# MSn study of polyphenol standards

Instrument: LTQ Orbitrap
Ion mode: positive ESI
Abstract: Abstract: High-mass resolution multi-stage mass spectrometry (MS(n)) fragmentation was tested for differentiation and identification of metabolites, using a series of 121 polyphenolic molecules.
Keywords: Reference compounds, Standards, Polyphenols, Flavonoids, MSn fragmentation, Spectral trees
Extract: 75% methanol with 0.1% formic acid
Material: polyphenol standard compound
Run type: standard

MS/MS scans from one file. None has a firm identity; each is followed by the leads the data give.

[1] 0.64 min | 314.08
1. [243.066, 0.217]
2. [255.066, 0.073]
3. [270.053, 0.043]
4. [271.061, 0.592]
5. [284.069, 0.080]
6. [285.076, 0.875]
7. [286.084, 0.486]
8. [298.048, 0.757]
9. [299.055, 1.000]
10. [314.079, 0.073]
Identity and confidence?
No formula scored well. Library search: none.

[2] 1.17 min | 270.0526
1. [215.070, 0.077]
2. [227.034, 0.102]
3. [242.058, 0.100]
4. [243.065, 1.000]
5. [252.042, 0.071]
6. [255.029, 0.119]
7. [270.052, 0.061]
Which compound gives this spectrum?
Likely metal adduct ion.

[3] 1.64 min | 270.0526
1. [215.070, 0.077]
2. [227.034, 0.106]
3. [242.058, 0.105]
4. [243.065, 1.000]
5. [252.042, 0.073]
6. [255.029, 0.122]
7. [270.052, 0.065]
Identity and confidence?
Likely metal adduct ion.

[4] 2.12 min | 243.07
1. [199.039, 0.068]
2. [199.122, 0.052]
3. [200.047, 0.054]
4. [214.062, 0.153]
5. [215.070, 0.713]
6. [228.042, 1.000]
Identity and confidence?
Likely metal adduct ion.

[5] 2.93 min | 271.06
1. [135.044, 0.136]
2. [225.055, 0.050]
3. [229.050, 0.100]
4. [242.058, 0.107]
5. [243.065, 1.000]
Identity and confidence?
No formula scored well. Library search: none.

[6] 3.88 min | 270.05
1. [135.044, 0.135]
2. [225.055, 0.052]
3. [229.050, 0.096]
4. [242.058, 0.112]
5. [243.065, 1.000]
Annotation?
Likely metal adduct ion.

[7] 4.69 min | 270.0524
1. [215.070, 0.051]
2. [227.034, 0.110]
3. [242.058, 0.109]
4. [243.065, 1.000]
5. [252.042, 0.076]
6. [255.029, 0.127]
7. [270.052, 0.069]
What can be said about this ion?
Likely metal adduct ion.

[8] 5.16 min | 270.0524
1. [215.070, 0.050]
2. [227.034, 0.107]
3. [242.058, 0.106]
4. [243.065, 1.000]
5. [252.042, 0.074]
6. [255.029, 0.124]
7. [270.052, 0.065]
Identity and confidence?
Likely metal adduct ion.

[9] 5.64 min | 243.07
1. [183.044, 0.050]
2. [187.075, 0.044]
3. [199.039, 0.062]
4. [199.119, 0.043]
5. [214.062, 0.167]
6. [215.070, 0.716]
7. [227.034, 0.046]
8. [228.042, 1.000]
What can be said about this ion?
Likely metal adduct ion.

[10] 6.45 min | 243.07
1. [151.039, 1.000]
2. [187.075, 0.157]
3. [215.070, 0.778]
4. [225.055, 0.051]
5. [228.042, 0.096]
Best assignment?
Probably not a sample metabolite as such: calcium adduct ion, CaC13H15O2+.

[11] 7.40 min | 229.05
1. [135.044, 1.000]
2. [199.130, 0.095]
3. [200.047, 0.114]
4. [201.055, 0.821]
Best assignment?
No formula scored well. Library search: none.

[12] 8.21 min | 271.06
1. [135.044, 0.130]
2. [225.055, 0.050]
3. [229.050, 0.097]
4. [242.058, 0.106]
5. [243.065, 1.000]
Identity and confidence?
No formula scored well. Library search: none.

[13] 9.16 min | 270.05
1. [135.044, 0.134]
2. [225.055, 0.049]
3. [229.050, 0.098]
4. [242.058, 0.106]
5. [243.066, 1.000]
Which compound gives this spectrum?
Likely metal adduct ion.

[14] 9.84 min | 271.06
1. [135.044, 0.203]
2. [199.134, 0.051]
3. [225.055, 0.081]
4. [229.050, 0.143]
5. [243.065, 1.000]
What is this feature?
No formula scored well. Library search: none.

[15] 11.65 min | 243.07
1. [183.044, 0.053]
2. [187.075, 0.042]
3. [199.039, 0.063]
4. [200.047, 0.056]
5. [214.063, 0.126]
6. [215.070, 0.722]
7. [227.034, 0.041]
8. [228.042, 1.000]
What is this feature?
Likely metal adduct ion.

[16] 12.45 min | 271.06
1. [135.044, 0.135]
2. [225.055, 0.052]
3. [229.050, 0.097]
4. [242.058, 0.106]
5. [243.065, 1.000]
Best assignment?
No formula scored well. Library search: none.

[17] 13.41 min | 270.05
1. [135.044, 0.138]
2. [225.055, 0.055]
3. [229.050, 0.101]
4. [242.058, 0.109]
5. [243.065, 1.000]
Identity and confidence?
Likely metal adduct ion.

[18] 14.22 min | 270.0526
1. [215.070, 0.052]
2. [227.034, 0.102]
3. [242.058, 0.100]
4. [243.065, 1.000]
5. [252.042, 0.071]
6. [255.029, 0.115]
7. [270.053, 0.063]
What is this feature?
Likely metal adduct ion.

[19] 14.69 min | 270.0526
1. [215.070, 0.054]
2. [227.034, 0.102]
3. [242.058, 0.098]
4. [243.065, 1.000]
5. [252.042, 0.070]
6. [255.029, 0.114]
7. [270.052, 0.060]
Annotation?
Likely metal adduct ion.

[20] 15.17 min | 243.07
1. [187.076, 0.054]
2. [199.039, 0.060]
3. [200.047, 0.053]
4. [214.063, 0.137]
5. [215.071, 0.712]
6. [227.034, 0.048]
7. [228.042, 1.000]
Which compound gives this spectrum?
Likely metal adduct ion.

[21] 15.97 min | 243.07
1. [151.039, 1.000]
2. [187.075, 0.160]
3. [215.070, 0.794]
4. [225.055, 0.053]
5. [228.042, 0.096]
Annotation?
Probably not a sample metabolite as such: calcium adduct ion, CaC13H15O2+.

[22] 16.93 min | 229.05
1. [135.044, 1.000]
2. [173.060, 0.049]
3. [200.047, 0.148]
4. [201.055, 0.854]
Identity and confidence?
No formula scored well. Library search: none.

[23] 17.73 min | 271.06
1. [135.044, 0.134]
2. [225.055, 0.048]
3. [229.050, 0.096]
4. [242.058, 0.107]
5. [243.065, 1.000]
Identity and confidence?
No formula scored well. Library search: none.

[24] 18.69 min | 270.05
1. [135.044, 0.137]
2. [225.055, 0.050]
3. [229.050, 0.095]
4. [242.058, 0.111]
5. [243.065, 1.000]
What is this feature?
Likely metal adduct ion.
